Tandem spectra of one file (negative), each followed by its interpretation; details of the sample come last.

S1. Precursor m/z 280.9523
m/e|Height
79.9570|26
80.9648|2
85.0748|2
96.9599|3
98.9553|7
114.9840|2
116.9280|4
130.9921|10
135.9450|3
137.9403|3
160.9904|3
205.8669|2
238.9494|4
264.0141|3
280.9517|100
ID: Likely inorganic or metal-containing ion. Elutes at 0.6 min. CE 35.

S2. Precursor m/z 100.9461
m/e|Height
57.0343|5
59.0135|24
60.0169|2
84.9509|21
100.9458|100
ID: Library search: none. Formula: undetermined. Elutes at 0.7 min. CE 35.

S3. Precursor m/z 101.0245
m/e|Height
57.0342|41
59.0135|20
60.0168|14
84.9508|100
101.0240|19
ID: The ion is C4H5O3-. The spectrum may be mixed. Elutes at 0.7 min. CE 35.

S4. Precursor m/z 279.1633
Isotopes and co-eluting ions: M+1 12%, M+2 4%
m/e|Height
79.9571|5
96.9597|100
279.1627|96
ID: Likely calcium adduct ion: CaC15H27O2-. Elutes at 0.8 min. CE 35.

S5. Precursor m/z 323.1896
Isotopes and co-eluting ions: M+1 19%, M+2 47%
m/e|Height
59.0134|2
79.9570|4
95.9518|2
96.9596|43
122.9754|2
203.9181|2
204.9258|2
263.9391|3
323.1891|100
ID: [M-H]- of C15H32O5S; a weak lead is 2-tridecoxyethyl hydrogen sulfate, CCCCCCCCCCCCCOCCOS(=O)(=O)O or something close to it. Likely class: Organic sulfuric acids and derivatives. Elutes at 0.8 min. CE 35.
Structure candidates for C15H32O5S [M-H]-, most likely first: 2-tridecoxyethyl hydrogen sulfate, CCCCCCCCCCCCCOCCOS(=O)(=O)O (0.69); none of these (0.31)
Fragment ions: 323.1891 = C15H31O5S- (precursor); 122.9754 = C2H3O4S-; 96.9596 = HO4S-; 59.0134 = C2H3O2-

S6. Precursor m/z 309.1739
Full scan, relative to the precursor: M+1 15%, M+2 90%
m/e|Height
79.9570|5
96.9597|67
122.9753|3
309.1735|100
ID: [M-H]- of C14H30O5S; a weak lead is C12-ae1s (tentative), CCCCCCCCCCCCOCCOS(=O)(=O)O or something close to it. Likely class: Organic sulfuric acids and derivatives. Elutes at 0.8 min. CE 35.
Structure candidates for C14H30O5S [M-H]-, most likely first: C12-ae1s (tentative), CCCCCCCCCCCCOCCOS(=O)(=O)O (0.68); none of these (0.32)
Fragment ions: 309.1735 = C14H29O5S- (precursor); 122.9753 = C2H3O4S-; 96.9597 = HO4S-

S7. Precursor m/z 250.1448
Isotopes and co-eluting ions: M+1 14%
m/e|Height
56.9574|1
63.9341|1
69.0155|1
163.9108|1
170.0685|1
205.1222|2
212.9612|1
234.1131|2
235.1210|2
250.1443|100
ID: [M-H]- of C14H21NO3; best candidate, uncertain: 2,6-Di-tert-butyl-4-nitrophenol, CC(C)(C)c1cc([N+](=O)[O-])cc(C(C)(C)C)c1O. Elutes at 0.9 min. CE 35.
Structure candidates for C14H21NO3 [M-H]-, most likely first: 2,6-Di-tert-butyl-4-nitrophenol, CC(C)(C)c1cc([N+](=O)[O-])cc(C(C)(C)C)c1O (0.69); 2,4-di-tert-butyl-6-nitrophenol, CC(C)(C)c1cc([N+](=O)[O-])c(O)c(C(C)(C)C)c1 (0.20); none of these (0.11)
Fragment ions: 250.1443 = C14H20NO3- (precursor); 235.1210 = C13H17NO3-•; 234.1131 = C13H16NO3- (loss of CH4); 205.1222 = C13H17O2- (loss of CH3NO)

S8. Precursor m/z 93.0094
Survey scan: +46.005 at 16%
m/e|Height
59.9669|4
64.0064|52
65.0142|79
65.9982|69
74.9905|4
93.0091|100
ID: [M-H]- of C4H2N2O; best candidate, uncertain: 2-(hydroxymethylidene)propanedinitrile, N#CC(C#N)=CO. Elutes at 0.9 min. CE 35.
Structure candidates for C4H2N2O [M-H]-, most likely first: 2-(hydroxymethylidene)propanedinitrile, N#CC(C#N)=CO (0.52); none of these (0.48)
Fragment ions: 93.0091 = C4HN2O- (precursor); 65.9982 = C3NO- (loss of HCN); 65.0142 = C3HN2- (loss of CO); 64.0064 = C3N2-•

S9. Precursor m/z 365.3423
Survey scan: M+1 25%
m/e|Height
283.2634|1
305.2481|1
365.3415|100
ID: The ion is C24H45O2-. A better scan would help confirm this. Elutes at 0.9 min. CE 35.
Fragment ions: 365.3415 = C24H45O2- (precursor); 283.2634 = C18H35O2- (loss of C6H10)

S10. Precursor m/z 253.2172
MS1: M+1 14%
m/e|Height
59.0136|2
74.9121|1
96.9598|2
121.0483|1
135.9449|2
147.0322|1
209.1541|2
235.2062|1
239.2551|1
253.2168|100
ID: Ion formula probably C16H29O2-. Elutes at 1.0 min. CE 35.

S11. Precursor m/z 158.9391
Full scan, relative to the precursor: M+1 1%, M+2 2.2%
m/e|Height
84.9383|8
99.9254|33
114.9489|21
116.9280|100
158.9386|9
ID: Likely inorganic or metal-containing ion. Elutes at 1.0 min. CE 35.

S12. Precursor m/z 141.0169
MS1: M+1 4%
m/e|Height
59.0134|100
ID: C4H6NaO4-; most likely C4H8O4 as [M+Na-2H]-. No structure assigned. Another ion of the same compound would help confirm this. Elutes at 1.1 min. CE 35.
Fragment ions: 59.0134 = C2H3O2- (loss of C2H3NaO2)

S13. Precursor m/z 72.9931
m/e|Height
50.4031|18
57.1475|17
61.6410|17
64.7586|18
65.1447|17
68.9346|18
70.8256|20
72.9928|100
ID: The ion is C2HO3-. May be an in-source fragment. Elutes at 1.5 min. CE 35.

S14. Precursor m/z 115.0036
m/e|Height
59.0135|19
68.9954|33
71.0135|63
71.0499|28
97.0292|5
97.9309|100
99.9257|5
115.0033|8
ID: The ion is C4H3O4-. The spectrum may be mixed. Elutes at 1.6 min. CE 35.

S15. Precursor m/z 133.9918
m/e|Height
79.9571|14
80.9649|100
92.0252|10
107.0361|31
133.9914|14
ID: [M-H]- of C3H5NO3S, probably 2-cyanoethanesulfonic acid, N#CCCS(=O)(=O)O. Likely class: Organic sulfonic acids and derivatives. The spectrum may be mixed. Elutes at 1.8 min. CE 35.
Structure candidates for C3H5NO3S [M-H]-, most likely first: 2-cyanoethanesulfonic acid, N#CCCS(=O)(=O)O (0.77); none of these (0.23)
Fragment ions: 133.9914 = C3H4NO3S- (precursor); 80.9649 = HO3S- (loss of C3H3N)

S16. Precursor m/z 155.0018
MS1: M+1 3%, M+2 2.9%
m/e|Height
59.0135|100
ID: Ion formula probably C3H7O5S-. This spectrum alone may not be enough to confirm it. Elutes at 2.0 min. CE 35.
Structure candidates for C3H8O5S [M-H]-, most likely first: LLQ, O=S(=O)(O)CC(O)CO (0.45); 2,2-dihydroxypropane-1-sulfonic acid, CC(O)(O)CS(=O)(=O)O (0.03); none of these (0.52)
Fragment ions: 59.0135 = C2H3O2- (loss of CH4O3S)

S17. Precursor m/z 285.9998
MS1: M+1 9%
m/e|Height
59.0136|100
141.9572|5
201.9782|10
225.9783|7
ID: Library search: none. Ranked ion formulas (unconfirmed): C5H10N3O7P2- 0.09. Low-mass fragments fit 59.0136 C2H3O2-. Elutes at 2.0 min. CE 35.

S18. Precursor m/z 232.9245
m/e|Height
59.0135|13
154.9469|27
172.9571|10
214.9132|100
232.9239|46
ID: Likely inorganic or metal-containing ion. Elutes at 2.2 min. CE 35.

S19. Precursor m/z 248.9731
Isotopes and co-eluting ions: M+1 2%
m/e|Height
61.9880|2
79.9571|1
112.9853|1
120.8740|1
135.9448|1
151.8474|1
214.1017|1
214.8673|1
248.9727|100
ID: Likely inorganic or metal-containing ion. Elutes at 2.6 min. CE 35.

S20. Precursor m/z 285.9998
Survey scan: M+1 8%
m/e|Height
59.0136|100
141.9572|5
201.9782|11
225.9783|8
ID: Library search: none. Ranked ion formulas (unconfirmed): C6H10ClN3O6P- 0.10; C5H10N3O7P2- 0.09. Low-mass fragments fit 59.0136 C2H3O2-. Elutes at 2.8 min. CE 35.

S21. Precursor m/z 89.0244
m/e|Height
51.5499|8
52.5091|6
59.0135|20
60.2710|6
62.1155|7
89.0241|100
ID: The ion is C3H5O3-. A better scan would help confirm this. Elutes at 3.0 min. CE 35.

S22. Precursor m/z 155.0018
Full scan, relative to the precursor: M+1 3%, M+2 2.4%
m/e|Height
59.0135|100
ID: Ion formula probably C3H7O5S-. This spectrum alone may not be enough to confirm it. Elutes at 3.1 min. CE 35.
Structure candidates for C3H8O5S [M-H]-, most likely first: LLQ, O=S(=O)(O)CC(O)CO (0.45); 2,2-dihydroxypropane-1-sulfonic acid, CC(O)(O)CS(=O)(=O)O (0.03); none of these (0.52)
Fragment ions: 59.0135 = C2H3O2- (loss of CH4O3S)

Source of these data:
Sample origin: Homo sapiens
Mass spectrometer: Thermo Orbitrap Fusion Lumos Tribrid
Study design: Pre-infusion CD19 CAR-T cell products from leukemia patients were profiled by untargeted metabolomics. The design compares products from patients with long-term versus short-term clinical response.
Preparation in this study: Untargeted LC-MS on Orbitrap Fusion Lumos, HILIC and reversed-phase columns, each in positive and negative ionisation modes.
Material: pre-infusion CD19 CAR-T cells
Method: HILIC negative mode
Clinical group: leukemia
Run details: outcome: Short term responders
Study: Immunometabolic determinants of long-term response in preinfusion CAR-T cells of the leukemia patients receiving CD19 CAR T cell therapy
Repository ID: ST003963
